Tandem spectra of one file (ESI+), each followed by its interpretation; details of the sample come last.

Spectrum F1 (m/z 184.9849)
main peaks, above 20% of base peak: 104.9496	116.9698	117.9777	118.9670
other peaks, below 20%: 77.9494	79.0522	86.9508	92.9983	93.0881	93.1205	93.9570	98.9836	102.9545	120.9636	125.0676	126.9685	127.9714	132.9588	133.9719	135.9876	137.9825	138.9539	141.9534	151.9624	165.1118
Likely inorganic or metal-containing ion. Observed at 8.9 min.

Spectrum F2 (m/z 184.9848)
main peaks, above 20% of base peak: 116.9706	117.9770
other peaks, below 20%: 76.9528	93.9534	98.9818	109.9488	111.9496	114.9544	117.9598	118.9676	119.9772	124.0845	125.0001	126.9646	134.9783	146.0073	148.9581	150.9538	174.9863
Likely inorganic or metal-containing ion. Observed at 8.9 min.

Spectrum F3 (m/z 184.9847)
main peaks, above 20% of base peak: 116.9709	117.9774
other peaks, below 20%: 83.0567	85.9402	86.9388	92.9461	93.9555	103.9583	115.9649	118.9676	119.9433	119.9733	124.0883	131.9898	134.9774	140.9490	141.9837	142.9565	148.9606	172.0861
Likely inorganic or metal-containing ion. Observed at 8.9 min.

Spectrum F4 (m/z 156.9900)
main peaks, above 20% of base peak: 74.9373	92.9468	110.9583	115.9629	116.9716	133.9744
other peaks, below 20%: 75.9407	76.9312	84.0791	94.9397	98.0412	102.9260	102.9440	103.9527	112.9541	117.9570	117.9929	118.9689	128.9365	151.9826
Likely inorganic or metal-containing ion. Observed at 8.9 min.

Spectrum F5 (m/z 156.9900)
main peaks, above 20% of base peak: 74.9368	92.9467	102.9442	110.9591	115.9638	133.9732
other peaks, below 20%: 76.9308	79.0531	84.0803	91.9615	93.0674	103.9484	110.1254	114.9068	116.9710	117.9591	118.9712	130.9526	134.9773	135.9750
Likely inorganic or metal-containing ion. Observed at 9.0 min.

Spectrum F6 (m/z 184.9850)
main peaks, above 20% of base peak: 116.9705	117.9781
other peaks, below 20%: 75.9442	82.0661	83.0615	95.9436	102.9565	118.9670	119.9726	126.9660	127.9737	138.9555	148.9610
Likely inorganic or metal-containing ion. Observed at 9.0 min.

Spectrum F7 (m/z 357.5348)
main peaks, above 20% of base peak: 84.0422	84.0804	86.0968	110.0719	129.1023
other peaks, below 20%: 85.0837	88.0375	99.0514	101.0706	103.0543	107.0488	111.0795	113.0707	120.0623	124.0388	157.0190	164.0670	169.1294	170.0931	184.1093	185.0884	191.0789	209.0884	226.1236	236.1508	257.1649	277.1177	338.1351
Small ions: 113.0707 C5H9N2O+, 103.0543 C8H7+, 101.0706 C4H9N2O+, 88.0375 C3H6NO2+, 86.0968 C5H12N+, 84.0804 C5H10N+. Observed at 9.1 min.

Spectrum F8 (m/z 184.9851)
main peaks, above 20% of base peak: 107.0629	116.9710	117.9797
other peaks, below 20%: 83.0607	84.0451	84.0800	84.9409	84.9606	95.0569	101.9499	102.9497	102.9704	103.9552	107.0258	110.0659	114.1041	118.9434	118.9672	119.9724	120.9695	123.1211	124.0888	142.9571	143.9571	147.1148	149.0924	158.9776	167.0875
Likely inorganic or metal-containing ion. This scan alone may not settle the call. Observed at 9.1 min.

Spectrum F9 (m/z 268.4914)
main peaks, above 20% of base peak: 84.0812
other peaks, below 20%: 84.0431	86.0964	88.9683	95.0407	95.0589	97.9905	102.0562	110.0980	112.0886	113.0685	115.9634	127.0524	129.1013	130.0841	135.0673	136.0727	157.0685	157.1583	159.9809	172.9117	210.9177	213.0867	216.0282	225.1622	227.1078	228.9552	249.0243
No annotation. Observed at 9.1 min.

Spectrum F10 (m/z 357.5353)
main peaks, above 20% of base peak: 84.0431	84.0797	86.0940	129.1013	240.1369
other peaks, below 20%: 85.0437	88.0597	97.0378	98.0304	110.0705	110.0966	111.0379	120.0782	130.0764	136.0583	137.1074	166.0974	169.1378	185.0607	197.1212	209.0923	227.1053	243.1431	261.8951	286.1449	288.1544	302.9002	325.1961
Small ions: 137.1074 C8H13N2+, 110.0966 C7H12N+, 84.0797 C5H10N+. Observed at 9.1 min.

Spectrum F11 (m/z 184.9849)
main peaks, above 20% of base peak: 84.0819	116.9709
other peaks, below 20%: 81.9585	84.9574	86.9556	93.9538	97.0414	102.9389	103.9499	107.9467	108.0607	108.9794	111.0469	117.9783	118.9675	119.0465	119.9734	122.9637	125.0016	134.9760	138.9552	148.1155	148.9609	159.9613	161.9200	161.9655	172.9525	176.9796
Likely inorganic or metal-containing ion. This scan alone may not settle the call. Observed at 9.1 min.

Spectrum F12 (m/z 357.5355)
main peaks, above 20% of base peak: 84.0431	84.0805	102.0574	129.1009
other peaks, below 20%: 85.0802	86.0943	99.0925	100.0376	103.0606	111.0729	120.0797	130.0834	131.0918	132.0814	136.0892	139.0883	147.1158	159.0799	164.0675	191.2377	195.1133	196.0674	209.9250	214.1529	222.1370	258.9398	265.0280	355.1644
Small ions: 99.0925 C5H11N2+, 84.0805 C5H10N+. Observed at 9.1 min.

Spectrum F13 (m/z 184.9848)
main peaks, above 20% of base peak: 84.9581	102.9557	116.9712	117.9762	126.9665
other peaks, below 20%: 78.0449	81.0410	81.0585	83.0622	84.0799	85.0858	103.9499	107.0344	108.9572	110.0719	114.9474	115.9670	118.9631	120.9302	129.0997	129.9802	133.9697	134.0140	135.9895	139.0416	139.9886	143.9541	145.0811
Likely inorganic or metal-containing ion. This scan alone may not settle the call. Observed at 9.1 min.

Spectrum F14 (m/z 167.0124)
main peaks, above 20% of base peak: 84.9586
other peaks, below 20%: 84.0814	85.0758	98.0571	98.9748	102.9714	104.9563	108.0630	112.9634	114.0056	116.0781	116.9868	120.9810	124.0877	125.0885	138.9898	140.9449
Likely calcium adduct ion: CaC5H7N2O2+. Observed at 9.2 min.

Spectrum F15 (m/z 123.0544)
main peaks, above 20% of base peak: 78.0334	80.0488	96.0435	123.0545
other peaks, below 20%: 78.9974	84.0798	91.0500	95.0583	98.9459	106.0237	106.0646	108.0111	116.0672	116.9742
Likely Nicotinamide, NC(=O)c1cccnc1 (C6H6N2O, [M+H]+). Class: Pyridines and derivatives. This scan alone may not settle the call. Observed at 9.2 min.
Peak formulas, by exact mass: 78.0334: C5H4N+ (CH3NO lost); 80.0488: C5H6N+ (HNCO lost); 96.0435: C5H6NO+ (HCN lost); 123.0545: C6H7N2O+ (precursor)
Candidates for C6H6N2O [M+H]+, with the chance of each: Nicotinamide, NC(=O)c1cccnc1: 0.83; something else: 0.17

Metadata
Source: Mus musculus
Instrument: maXis
Material: heart tissue
Health: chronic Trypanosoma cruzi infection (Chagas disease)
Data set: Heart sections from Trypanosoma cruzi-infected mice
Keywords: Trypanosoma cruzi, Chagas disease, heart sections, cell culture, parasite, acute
